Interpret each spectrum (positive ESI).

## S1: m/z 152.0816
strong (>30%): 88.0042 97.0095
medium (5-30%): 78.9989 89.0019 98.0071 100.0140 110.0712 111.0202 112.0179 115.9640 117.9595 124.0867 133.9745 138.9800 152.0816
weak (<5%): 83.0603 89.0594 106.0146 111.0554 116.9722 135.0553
Tentative composition C7H10N3O+. Much of the strong signal is not assigned to this ion. RT = 6.8 min

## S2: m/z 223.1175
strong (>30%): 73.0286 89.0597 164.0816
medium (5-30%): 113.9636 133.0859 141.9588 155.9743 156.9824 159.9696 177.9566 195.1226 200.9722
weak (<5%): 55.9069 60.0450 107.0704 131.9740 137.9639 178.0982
Tentatively 2-[2-[2-(2-hydroxyethoxy)ethoxy]ethoxy]ethyl formate, O=COCCOCCOCCOCCO (C9H18O6, [M+H]+). Class: Carboxylic acids and derivatives. (p = 0.63). RT = 6.8 min.
Candidates for C9H18O6 [M+H]+, with the chance of each: 2-[2-[2-(2-hydroxyethoxy)ethoxy]ethoxy]ethyl formate, O=COCCOCCOCCOCCO: 0.63; not listed: 0.37
Annotated peaks: m/z 73.0286 C3H5O2+; m/z 89.0597 C4H9O2+; m/z 107.0704 C4H11O3+; m/z 133.0859 C6H13O3+; m/z 195.1226 C8H19O5+

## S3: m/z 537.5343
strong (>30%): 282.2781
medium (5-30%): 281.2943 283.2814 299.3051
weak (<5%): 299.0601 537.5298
Tentatively N-[2-(hexadecanoylamino)ethyl]hexadecanamide, CCCCCCCCCCCCCCCC(=O)NCCNC(=O)CCCCCCCCCCCCCCC or a related isomer (C34H68N2O2, [M+H]+). (p = 0.68). RT = 6.8 min.
Candidates for C34H68N2O2 [M+H]+, with the chance of each: N-[2-(hexadecanoylamino)ethyl]hexadecanamide, CCCCCCCCCCCCCCCC(=O)NCCNC(=O)CCCCCCCCCCCCCCC: 0.68; not listed: 0.32
Annotated peaks: m/z 281.2943 C18H37N2+; m/z 282.2781 C18H36NO+; m/z 299.3051 C18H39N2O+; m/z 537.5298 C34H69N2O2+ precursor

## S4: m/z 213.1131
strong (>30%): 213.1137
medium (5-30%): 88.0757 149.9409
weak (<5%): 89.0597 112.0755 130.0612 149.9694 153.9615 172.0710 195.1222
Reads as inorganic or metal-containing ion. This scan alone may not settle the call. (p = 0.78). RT = 6.8 min

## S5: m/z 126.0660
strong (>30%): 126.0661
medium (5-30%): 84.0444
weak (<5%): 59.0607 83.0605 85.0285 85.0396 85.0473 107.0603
Tentatively 2-amino-4-hydroxy-6-methylpyrimidine, Cc1cc(O)nc(N)n1 (C5H7N3O, [M+H]+). (p = 0.70). RT = 6.8 min.
Candidates for C5H7N3O [M+H]+, with the chance of each: 2-amino-4-hydroxy-6-methylpyrimidine, Cc1cc(O)nc(N)n1: 0.70; not listed: 0.30
Annotated peaks: m/z 59.0607 C2H7N2+; m/z 83.0605 C4H7N2+; m/z 84.0444 C4H6NO+; m/z 85.0396 C3H5N2O+; m/z 126.0661 C5H8N3O+ precursor

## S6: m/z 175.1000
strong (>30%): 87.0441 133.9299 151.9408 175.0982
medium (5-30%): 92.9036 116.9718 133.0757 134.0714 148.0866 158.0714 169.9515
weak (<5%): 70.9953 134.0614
No annotation. RT = 6.8 min

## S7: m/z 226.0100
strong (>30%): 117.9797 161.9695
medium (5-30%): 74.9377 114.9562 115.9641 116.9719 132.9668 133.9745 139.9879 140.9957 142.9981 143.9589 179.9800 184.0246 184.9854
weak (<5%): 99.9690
Reads as inorganic or metal-containing ion. (p = 0.80). RT = 6.9 min

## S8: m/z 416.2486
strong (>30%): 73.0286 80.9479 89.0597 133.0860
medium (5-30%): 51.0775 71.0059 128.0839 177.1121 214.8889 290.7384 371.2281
Ion C17H38NO10+, likely [M+NH4]+ of C17H34O10; structure open. (p = 0.88). RT = 6.9 min.
Candidates for C17H34O10 [M+NH4]+, with the chance of each: O=COCCOCCOCCOCCOCCOCCOCCOCCO (in silico): 0.21; not listed: 0.79
Annotated peaks: m/z 73.0286 C3H5O2+; m/z 89.0597 C4H9O2+; m/z 133.0860 C6H13O3+; m/z 177.1121 C8H17O4+; m/z 371.2281 C16H35O9+

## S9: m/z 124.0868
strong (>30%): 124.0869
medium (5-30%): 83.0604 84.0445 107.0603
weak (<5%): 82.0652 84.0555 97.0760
The ion is C6H10N3+. (p = 1.00). RT = 6.9 min.
Annotated peaks: m/z 82.0652 C5H8N+; m/z 83.0604 C4H7N2+; m/z 84.0555 C3H6N3+; m/z 107.0603 C6H7N2+; m/z 124.0869 C6H10N3+ precursor

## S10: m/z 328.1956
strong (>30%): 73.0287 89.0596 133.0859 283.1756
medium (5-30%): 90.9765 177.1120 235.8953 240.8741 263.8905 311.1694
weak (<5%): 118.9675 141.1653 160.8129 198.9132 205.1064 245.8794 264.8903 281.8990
[M+NH4]+ of C13H26O8, probably O=COCCOCCOCCOCCOCCOCCO. Class: Carboxylic acids and derivatives. (p = 0.73). RT = 6.9 min.
Candidates for C13H26O8 [M+NH4]+, with the chance of each: O=COCCOCCOCCOCCOCCOCCO: 0.73; not listed: 0.27
Annotated peaks: m/z 73.0287 C3H5O2+; m/z 89.0596 C4H9O2+ (*CCOCCO); m/z 133.0859 C6H13O3+ (*CCOCCOCCO); m/z 177.1120 C8H17O4+ (*CCOCCOCCOCCO); m/z 283.1756 C12H27O7+; m/z 311.1694 C13H27O8+

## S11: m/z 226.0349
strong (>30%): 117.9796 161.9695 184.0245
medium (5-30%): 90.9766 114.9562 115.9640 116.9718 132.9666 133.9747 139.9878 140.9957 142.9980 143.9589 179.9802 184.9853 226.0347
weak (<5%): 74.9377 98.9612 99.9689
Reads as inorganic or metal-containing ion. (p = 0.80). RT = 6.9 min

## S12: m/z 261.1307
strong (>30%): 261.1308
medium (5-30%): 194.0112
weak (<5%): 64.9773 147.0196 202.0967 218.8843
The ion is C10H22NaO6+. Another ion of the same compound would help confirm this. RT = 6.9 min

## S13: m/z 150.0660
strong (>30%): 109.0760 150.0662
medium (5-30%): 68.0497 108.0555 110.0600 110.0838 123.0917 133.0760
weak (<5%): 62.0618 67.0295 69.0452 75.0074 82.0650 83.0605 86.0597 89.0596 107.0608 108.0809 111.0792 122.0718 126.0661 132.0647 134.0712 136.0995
Tentative composition C7H8N3O+. RT = 6.9 min

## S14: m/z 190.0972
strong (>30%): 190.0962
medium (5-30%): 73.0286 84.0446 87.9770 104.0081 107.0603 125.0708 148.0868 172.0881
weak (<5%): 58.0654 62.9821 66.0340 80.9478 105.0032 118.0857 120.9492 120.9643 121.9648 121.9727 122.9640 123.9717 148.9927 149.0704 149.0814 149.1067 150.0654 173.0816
Tentative composition C10H12N3O+. RT = 6.9 min

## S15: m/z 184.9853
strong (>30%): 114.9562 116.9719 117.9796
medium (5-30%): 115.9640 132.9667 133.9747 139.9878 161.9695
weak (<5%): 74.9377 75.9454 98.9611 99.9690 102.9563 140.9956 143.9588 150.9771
Reads as inorganic or metal-containing ion. (p = 0.80). RT = 6.9 min

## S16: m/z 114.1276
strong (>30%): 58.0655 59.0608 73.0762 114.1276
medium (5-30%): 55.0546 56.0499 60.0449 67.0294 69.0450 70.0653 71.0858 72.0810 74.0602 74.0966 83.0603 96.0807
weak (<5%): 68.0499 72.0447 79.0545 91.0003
Ion C7H16N+, likely [M+H]+ of C7H15N; structure open. RT = 6.9 min

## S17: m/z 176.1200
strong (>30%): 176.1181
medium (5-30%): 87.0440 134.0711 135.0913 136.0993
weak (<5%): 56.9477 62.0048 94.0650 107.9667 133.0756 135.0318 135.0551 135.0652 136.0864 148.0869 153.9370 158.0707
Tentative composition C10H14N3+. RT = 6.9 min

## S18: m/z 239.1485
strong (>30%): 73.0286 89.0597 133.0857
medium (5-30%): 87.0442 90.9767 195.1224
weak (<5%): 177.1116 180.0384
[M+H]+ of C10H22O6, probably pentaethylene glycol, OCCOCCOCCOCCOCCO. (p = 0.88). RT = 6.9 min.
Candidates for C10H22O6 [M+H]+, with the chance of each: pentaethylene glycol, OCCOCCOCCOCCOCCO: 0.88; not listed: 0.12
Annotated peaks: m/z 73.0286 C3H5O2+; m/z 87.0442 C4H7O2+; m/z 89.0597 C4H9O2+ (*CCOCCO); m/z 133.0857 C6H13O3+ (*CCOCCOCCO); m/z 177.1116 C8H17O4+ (*CCOCCOCCOCCO); m/z 195.1224 C8H19O5+

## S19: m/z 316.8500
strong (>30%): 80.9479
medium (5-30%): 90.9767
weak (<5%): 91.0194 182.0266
Reads as inorganic or metal-containing ion. This scan alone may not settle the call. (p = 0.77). RT = 7.0 min

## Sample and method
Source given for the study: environmental samples
MS platform: Q Exactive
Preparation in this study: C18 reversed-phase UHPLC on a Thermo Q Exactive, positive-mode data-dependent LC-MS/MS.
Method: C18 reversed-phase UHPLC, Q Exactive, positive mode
Dataset: EMP 500 Metabolomics
Repository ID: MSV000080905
